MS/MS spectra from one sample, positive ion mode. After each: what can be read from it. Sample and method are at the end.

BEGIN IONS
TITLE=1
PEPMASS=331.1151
105.033 48 C7H5O+
131.002 5
149.012 6
149.059 100 C9H9O2+ loss of C7H11NaO4
150.063 14
END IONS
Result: Ion C16H20NaO6+, likely [M+Na]+ of C16H20O6; structure open. Retention 22 s.
Candidates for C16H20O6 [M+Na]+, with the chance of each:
  9% 2-[2-(2-prop-2-enoyloxyethoxy)ethoxy]ethyl benzoate, C=CC(=O)OCCOCCOCCOC(=O)c1ccccc1
  8% CCOC(=O)CC1(C2(c3ccccc3)OCCO2)OCCO1
  83% none of these

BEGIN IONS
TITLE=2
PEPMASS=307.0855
65.040 9
93.035 16
95.061 8 C5H7N2+
96.063 4
108.044 16 C6H6NO+ loss of C7H9N3O2S
120.045 41 C7H6NO+ loss of C6H9N3O2S
122.070 8
123.079 58
124.087 100 C6H10N3+ loss of C7H5NO3S
125.089 5
136.039 23 C7H6NO2+ loss of C6H9N3OS
148.049 16
184.006 43 C7H6NO3S+ loss of C6H9N3
186.033 25 C6H8N3O2S+ loss of C7H7NO
204.043 38 C6H10N3O3S+ loss of C7H5N
213.113 8 C12H13N4+ loss of CH2O3S
214.096 4 C12H12N3O+ loss of CH3NO2S
241.108 43 C13H13N4O+ loss of H2O2S
242.114 9
305.159 7
307.084 45 C13H15N4O3S+ precursor
END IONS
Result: Likely Cc1cc(C)nc(NS(=O)(=O)c2ccc(NC=O)cc2)n1 (C13H14N4O3S, [M+H]+). Likely class: Benzene and substituted derivatives. Retention 157 s.
Candidates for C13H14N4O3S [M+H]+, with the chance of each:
  72% Cc1cc(C)nc(NS(=O)(=O)c2ccc(NC=O)cc2)n1
  28% none of these

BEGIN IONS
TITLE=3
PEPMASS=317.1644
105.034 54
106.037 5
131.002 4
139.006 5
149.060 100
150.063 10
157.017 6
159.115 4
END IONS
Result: Candidate ion formulas, none certain: C13H25N4O3S+ (score 0.11, explains 83%). Retention 329 s.

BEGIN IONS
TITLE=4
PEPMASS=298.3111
85.103 5
102.091 11 C5H12NO+ loss of C14H28
111.081 4 C7H11O+ loss of C12H29N
116.107 5 C6H14NO+ loss of C13H26
123.081 7
298.311 100 C19H40NO+ precursor
END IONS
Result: Ion C19H40NO+, likely [M+H]+ of C19H39NO; structure open. Retention 519 s.
Candidates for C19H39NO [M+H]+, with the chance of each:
  11% N-methyloctadecanamide, CCCCCCCCCCCCCCCCCC(=O)NC
  5% N-tetradecylpentanamide, CCCCCCCCCCCCCCNC(=O)CCCC
  4% Tridemorph, CCCCCCCCCCCCCN1CC(C)OC(C)C1
  80% none of these

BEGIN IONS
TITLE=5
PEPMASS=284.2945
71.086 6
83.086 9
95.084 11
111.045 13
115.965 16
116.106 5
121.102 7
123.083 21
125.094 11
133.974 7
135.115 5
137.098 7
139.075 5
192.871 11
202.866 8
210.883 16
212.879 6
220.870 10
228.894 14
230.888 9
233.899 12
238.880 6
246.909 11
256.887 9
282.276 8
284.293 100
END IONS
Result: Tentative composition C18H38NO+. Much of the strong signal is not assigned to this ion. Retention 625 s.

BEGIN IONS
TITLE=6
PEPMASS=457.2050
121.062 24 C6H10NaO+
123.041 100
137.057 37 C6H10NaO2+
138.065 16
164.079 11
165.051 14 C7H10NaO3+
177.089 12 C9H14NaO2+
179.066 19
179.105 18 C9H16NaO2+
181.084 33 C8H14NaO3+
183.061 42 C7H12NaO4+
193.082 32
195.099 30 C9H16NaO3+
197.078 23 C8H14NaO4+
209.079 40 C9H14NaO4+
211.095 12 C9H16NaO4+
223.093 23 C10H16NaO4+
235.130 18 C12H20NaO3+
237.110 37 C11H18NaO4+
239.089 12 C10H16NaO5+
251.124 13 C12H20NaO4+
253.104 18 C11H18NaO5+
253.141 17 C12H22NaO4+
255.121 47
267.120 26 C12H20NaO5+ loss of C8H14O5
269.135 33 C12H22NaO5+ loss of C8H12O5
325.162 22 C15H26NaO6+ loss of C5H8O4
455.226 15
END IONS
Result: Tentative composition C20H34NaO10+. This spectrum alone may not be enough to confirm it. Retention 668 s.

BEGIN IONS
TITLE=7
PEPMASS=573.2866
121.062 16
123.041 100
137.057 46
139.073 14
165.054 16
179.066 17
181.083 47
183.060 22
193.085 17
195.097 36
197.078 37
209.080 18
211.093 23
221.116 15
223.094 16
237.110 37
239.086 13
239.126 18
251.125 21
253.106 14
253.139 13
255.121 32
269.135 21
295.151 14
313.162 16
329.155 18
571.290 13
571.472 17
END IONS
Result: Unknown. Retention 687 s.

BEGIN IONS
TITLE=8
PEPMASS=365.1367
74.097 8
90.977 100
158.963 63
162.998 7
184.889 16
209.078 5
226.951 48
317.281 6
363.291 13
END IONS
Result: Tentative composition C20H22NaO5+. A better scan would help confirm this. Much of the strong signal is not assigned to this ion. Retention 727 s.

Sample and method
MS platform: maXis
This injection: run type: blank; method: C18 RP-UHPLC, positive mode, Bruker maXis
Dataset: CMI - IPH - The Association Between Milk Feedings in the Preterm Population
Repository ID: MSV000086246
